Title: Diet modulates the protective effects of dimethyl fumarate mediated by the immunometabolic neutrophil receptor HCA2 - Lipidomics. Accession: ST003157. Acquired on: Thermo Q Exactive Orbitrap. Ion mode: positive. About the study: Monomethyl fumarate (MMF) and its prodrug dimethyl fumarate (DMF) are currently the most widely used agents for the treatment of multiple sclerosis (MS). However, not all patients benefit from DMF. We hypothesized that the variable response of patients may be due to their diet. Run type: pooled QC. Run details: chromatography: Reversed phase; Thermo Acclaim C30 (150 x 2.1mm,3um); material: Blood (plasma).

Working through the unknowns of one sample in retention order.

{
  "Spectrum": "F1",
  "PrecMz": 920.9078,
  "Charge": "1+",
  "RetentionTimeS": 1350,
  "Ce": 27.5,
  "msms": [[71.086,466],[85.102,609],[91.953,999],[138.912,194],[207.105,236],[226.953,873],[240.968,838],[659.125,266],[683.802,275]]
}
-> No confident formula. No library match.

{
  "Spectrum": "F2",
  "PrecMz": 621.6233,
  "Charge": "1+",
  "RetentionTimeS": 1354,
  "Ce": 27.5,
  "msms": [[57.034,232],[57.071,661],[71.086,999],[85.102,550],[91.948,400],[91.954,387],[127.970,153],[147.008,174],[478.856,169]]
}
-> No confident formula. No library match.

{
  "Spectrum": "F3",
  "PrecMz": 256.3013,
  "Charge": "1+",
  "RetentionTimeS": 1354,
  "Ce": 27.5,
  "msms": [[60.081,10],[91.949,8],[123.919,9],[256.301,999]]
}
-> Tentative composition C17H38N+.
